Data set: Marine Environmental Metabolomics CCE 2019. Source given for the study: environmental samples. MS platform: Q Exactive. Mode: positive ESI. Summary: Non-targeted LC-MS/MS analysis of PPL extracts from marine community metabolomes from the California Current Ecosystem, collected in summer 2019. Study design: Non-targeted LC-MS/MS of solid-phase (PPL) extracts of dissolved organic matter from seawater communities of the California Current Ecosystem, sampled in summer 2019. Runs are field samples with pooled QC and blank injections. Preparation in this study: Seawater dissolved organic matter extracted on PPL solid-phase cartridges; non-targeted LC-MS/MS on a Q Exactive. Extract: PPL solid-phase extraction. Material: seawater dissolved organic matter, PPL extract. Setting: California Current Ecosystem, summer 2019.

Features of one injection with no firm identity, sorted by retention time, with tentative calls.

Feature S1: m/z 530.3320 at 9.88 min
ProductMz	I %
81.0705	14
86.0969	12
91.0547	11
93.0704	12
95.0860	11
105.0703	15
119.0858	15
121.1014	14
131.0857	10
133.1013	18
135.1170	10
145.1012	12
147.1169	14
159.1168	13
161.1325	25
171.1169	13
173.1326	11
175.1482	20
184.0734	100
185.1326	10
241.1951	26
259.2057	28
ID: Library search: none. No confident formula. Low-mass fragments fit 173.1326 C13H17+, 171.1169 C13H15+, 161.1325 C12H17+, 159.1168 C12H15+, 147.1169 C11H15+, 135.1170 C10H15+, 131.0857 C10H11+, 119.0858 C9H11+, 105.0703 C8H9+, 95.0860 C7H11+, 93.0704 C7H9+, 91.0547 C7H7+, 86.0969 C5H12N+, 81.0705 C6H9+.

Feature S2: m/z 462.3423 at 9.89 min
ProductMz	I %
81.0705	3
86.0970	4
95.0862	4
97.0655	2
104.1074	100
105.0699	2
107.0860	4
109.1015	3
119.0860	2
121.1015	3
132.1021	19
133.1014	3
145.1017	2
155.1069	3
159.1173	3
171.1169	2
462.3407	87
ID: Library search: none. Candidate ion formulas, none certain: C24H48NO7+, score 0.83. Low-mass fragments fit 132.1021 C6H14NO2+, 104.1074 C5H14NO+.

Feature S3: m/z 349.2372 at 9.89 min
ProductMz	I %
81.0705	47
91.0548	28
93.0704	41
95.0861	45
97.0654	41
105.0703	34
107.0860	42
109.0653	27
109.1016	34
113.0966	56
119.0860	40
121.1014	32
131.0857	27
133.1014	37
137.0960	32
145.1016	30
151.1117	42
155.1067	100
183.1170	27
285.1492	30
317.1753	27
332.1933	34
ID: Likely formula C21H32O4 ([M+H]+, ion C21H33O4+). (p = 0.84).
Peak assignments: 81.0705 C6H9+; 91.0548 C7H7+; 93.0704 C7H9+; 95.0861 C7H11+; 97.0654 C6H9O+; 105.0703 C8H9+; 107.0860 C8H11+; 109.0653 C7H9O+; 109.1016 C8H13+; 113.0966 C7H13O+; 119.0860 C9H11+; 131.0857 C10H11+; 137.0960 C9H13O+; 151.1117 C10H15O+; 155.1067 C9H15O2+; 183.1170 C14H15+

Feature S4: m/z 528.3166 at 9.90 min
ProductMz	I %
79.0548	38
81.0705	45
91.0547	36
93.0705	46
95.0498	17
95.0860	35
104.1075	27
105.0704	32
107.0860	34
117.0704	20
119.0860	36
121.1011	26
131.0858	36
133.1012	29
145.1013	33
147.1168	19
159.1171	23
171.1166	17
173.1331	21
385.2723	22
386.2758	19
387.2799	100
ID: Tentative composition C27H46NO9+. (p = 0.79).
Peak assignments: 79.0548 C6H7+; 81.0705 C6H9+; 91.0547 C7H7+; 93.0705 C7H9+; 95.0498 C6H7O+; 95.0860 C7H11+; 105.0704 C8H9+; 107.0860 C8H11+; 117.0704 C9H9+; 119.0860 C9H11+; 131.0858 C10H11+; 147.1168 C11H15+; 159.1171 C12H15+; 171.1166 C13H15+; 173.1331 C13H17+

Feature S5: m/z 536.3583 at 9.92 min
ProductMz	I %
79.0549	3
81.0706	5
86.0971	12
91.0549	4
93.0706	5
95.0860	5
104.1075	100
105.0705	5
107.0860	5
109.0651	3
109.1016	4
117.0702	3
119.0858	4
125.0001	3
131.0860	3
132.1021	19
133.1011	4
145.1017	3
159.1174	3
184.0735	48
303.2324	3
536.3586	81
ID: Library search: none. Candidate ion formulas, none certain: C30H50NO7+, score 0.87. Under C30H50NO7+: fragment formulas: 132.1021 C6H14NO2+, 119.0858 C9H11+, 107.0860 C8H11+, 105.0705 C8H9+, 104.1075 C5H14NO+, 95.0860 C7H11+, 93.0706 C7H9+, 91.0549 C7H7+, 86.0971 C5H12N+, 81.0706 C6H9+.

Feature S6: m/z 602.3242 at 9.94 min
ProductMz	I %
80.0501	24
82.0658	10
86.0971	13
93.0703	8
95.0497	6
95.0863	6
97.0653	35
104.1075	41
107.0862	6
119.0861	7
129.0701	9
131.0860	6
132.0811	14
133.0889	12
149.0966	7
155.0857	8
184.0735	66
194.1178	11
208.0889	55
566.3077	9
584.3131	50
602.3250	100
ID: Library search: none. No confident formula. Low-mass fragments fit 155.0857 C12H11+, 149.0966 C10H13O+, 132.0811 C9H10N+, 131.0860 C10H11+, 129.0701 C10H9+, 119.0861 C9H11+, 107.0862 C8H11+, 104.1075 C5H14NO+, 97.0653 C6H9O+, 95.0863 C7H11+, 95.0497 C6H7O+, 93.0703 C7H9+, 86.0971 C5H12N+, 82.0658 C5H8N+, 80.0501 C5H6N+.

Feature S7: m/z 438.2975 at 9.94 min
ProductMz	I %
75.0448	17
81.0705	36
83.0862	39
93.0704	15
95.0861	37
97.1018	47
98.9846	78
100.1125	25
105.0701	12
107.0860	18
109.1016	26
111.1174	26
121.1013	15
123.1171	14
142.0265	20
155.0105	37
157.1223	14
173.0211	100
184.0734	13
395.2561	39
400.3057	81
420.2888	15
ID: Tentatively the lipid LPE O-16:1 (C21H44NO6P, [M+H]+). (p = 0.58).
Peak assignments: 75.0448 C3H7O2+; 81.0705 C6H9+; 83.0862 C6H11+; 93.0704 C7H9+; 95.0861 C7H11+; 97.1018 C7H13+; 98.9846 H4O4P+; 100.1125 C6H14N+; 105.0701 C8H9+; 107.0860 C8H11+; 109.1016 C8H13+; 111.1174 C8H15+; 123.1171 C9H15+; 142.0265 C2H9NO4P+; 155.0105 C3H8O5P+; 157.1223 C9H17O2+; 173.0211 C3H10O6P+; 184.0734 C5H15NO4P+; 395.2561 C19H40O6P+ (loss of C2H5N); 420.2888 C21H43NO5P+ (loss of H2O)

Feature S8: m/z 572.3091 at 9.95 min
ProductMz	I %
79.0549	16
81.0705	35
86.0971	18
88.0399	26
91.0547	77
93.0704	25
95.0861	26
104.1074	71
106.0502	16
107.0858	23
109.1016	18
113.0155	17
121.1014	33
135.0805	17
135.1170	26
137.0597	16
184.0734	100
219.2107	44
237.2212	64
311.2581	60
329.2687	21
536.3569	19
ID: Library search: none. No confident formula. Low-mass fragments fit 135.1170 C10H15+, 135.0805 C9H11O+, 109.1016 C8H13+, 107.0858 C8H11+, 106.0502 C3H8NO3+, 104.1074 C5H14NO+, 95.0861 C7H11+, 93.0704 C7H9+, 91.0547 C7H7+, 88.0399 C3H6NO2+, 86.0971 C5H12N+, 81.0705 C6H9+, 79.0549 C6H7+.

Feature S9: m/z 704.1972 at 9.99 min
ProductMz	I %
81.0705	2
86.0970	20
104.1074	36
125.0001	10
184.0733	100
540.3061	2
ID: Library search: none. No confident formula. Low-mass fragments fit 104.1074 C5H14NO+, 86.0970 C5H12N+.

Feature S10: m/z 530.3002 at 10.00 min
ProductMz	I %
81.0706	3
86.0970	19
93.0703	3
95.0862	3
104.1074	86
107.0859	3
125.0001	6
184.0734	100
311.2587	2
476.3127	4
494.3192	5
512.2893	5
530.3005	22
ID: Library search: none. No confident formula. Low-mass fragments fit 104.1074 C5H14NO+, 86.0970 C5H12N+.

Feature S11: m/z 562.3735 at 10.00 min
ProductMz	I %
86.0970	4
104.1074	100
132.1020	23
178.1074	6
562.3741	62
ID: [M+H]+ of C32H51NO7; a weak lead is LDGCC 22:6, CCC=CCC=CCC=CCC=CCC=CCC=CCCC(=O)OCC(O)COC(OCC[N+](C)(C)C)C(=O)[O-] or something close to it. Class: Glycerolipids. (p = 0.66).
Peak assignments: 86.0970 C5H12N+; 104.1074 C5H14NO+; 132.1020 C6H14NO2+; 178.1074 C7H16NO4+; 562.3741 C32H52NO7+ (precursor)
Chance of each structure for C32H51NO7 [M+H]+: 66% LDGCC 22:6, CCC=CCC=CCC=CCC=CCC=CCC=CCCC(=O)OCC(O)COC(OCC[N+](C)(C)C)C(=O)[O-]; 3% CCC=CCC=CCC=CCC=CCC=CCC=CCCC(=O)OC(CO)COC(OCC[N+](C)(C)C)C(=O)[O-] (in silico); 31% other

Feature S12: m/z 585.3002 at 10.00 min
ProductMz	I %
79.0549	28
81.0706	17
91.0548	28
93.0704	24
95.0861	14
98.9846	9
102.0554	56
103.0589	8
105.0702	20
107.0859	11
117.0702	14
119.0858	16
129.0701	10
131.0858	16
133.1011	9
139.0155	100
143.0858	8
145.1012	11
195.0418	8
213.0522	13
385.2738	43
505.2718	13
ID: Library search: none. No confident formula. Low-mass fragments fit 143.0858 C11H11+, 131.0858 C10H11+, 129.0701 C10H9+, 119.0858 C9H11+, 117.0702 C9H9+, 107.0859 C8H11+, 105.0702 C8H9+, 102.0554 C4H8NO2+, 95.0861 C7H11+, 93.0704 C7H9+, 91.0548 C7H7+, 81.0706 C6H9+, 79.0549 C6H7+.

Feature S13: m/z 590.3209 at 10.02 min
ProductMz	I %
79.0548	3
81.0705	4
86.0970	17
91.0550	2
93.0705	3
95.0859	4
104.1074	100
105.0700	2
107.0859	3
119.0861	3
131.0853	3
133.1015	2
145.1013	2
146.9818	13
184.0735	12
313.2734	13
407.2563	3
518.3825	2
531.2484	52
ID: Tentatively the lipid LPC 22:6 (C30H50NO7P, [M+Na]+). (p = 0.68).
Peak assignments: 86.0970 C5H12N+; 95.0859 C7H11+; 104.1074 C5H14NO+; 146.9818 C2H5NaO4P+; 531.2484 C27H41NaO7P+ (loss of C3H9N)

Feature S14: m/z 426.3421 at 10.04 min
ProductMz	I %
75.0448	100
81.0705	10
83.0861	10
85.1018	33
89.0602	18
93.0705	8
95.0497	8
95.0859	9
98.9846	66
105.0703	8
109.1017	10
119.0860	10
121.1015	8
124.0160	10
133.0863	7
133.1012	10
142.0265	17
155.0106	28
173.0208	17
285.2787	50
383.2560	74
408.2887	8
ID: Likely formula C21H44O7 ([M+NH4]+, ion C21H48NO7+). Class: Organooxygen compounds. This scan alone may not settle the call. (p = 0.88).
Peak assignments: 75.0448 C3H7O2+; 81.0705 C6H9+; 83.0861 C6H11+; 85.1018 C6H13+; 89.0602 C4H9O2+; 93.0705 C7H9+; 95.0497 C6H7O+; 95.0859 C7H11+; 105.0703 C8H9+; 109.1017 C8H13+; 119.0860 C9H11+; 285.2787 C18H37O2+
Chance of each structure for C21H44O7 [M+NH4]+: 18% CCCCCCCCCOCCOCCOCCOCCOCCOCCO; 82% other

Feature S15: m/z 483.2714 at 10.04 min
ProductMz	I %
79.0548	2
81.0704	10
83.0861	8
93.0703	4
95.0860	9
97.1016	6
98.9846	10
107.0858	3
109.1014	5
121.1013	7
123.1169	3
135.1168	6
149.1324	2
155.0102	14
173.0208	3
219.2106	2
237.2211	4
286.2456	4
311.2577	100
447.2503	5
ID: Ion formula C22H44O9P+; adduct and structure open.

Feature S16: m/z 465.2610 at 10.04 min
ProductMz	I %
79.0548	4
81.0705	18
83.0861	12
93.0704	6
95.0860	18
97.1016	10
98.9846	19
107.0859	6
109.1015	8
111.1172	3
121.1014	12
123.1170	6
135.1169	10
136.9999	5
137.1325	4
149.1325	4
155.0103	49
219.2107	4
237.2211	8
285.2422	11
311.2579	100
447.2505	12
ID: Tentative composition C22H42O8P+. (p = 0.81).
Peak assignments: 79.0548 C6H7+; 81.0705 C6H9+; 83.0861 C6H11+; 93.0704 C7H9+; 95.0860 C7H11+; 97.1016 C7H13+; 98.9846 H4O4P+; 107.0859 C8H11+; 109.1015 C8H13+; 123.1170 C9H15+; 135.1169 C10H15+; 136.9999 C3H6O4P+; 149.1325 C11H17+; 155.0103 C3H8O5P+; 219.2107 C16H27+; 237.2211 C16H29O+; 285.2422 C17H33O3+; 447.2505 C22H40O7P+ (loss of H2O)

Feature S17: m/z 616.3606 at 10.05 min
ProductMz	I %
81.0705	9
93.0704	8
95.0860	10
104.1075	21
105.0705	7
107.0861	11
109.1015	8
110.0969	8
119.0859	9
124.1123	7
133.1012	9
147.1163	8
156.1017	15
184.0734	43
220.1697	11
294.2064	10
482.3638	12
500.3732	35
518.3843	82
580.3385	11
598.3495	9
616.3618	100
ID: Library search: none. No confident formula. Precursor loses H3PO4 to 518.3843. Low-mass fragments fit 124.1123 C8H14N+, 119.0859 C9H11+, 110.0969 C7H12N+, 109.1015 C8H13+, 107.0861 C8H11+, 105.0705 C8H9+, 104.1075 C5H14NO+, 95.0860 C7H11+, 93.0704 C7H9+, 81.0705 C6H9+.

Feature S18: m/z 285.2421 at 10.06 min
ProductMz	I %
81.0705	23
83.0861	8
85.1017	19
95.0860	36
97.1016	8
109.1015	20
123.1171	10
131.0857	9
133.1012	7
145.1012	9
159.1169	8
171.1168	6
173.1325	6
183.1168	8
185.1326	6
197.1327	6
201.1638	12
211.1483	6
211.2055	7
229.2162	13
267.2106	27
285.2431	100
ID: Ion formula C17H33O3+; adduct and structure open. This scan alone may not settle the call. (p = 0.98).
Peak assignments: 81.0705 C6H9+; 83.0861 C6H11+; 85.1017 C6H13+; 95.0860 C7H11+; 97.1016 C7H13+; 109.1015 C8H13+; 123.1171 C9H15+; 131.0857 C10H11+; 201.1638 C15H21+ (loss of C2H12O3); 211.2055 C14H27O+ (loss of C3H6O2); 229.2162 C14H29O2+ (loss of C3H4O); 285.2431 C17H33O3+ (precursor)

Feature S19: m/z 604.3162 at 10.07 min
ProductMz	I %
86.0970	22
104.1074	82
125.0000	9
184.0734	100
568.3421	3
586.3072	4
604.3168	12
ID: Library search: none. No confident formula. Low-mass fragments fit 104.1074 C5H14NO+, 86.0970 C5H12N+.

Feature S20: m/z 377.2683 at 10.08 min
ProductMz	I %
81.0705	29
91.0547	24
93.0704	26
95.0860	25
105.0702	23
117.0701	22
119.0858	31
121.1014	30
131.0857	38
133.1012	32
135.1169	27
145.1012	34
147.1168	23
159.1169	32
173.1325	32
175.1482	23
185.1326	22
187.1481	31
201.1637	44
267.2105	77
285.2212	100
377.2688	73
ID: Likely the lipid MG 20:5 (C23H36O4, [M+H]+). (p = 0.81).
Peak assignments: 81.0705 C6H9+; 91.0547 C7H7+; 93.0704 C7H9+; 95.0860 C7H11+; 105.0702 C8H9+; 117.0701 C9H9+; 119.0858 C9H11+; 131.0857 C10H11+; 135.1169 C10H15+; 147.1168 C11H15+; 159.1169 C12H15+; 173.1325 C13H17+; 175.1482 C13H19+; 185.1326 C14H17+; 187.1481 C14H19+; 201.1637 C15H21+; 267.2105 C20H27+; 285.2212 C20H29O+ (loss of C3H8O3); 377.2688 C23H37O4+ (precursor)

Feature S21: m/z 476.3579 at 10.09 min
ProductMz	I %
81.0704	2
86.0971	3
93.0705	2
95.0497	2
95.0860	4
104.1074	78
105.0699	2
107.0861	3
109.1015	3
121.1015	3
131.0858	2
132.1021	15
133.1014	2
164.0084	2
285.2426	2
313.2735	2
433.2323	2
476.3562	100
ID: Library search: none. Candidate ion formulas, none certain: C25H50NO7+, score 0.83. Low-mass fragments fit 132.1021 C6H14NO2+, 104.1074 C5H14NO+, 95.0860 C7H11+.

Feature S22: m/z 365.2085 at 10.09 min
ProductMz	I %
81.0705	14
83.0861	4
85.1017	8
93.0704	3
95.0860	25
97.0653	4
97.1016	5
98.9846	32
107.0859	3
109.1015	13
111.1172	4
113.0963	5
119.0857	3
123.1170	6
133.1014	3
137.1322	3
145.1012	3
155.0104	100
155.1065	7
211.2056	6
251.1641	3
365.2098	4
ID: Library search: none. Candidate ion formulas, none certain: C17H34O6P+, score 0.46; C22H30NaO3+, score 0.16. Low-mass fragments fit 123.1170 C9H15+, 113.0963 C7H13O+, 109.1015 C8H13+, 95.0860 C7H11+, 85.1017 C6H13+, 81.0705 C6H9+.
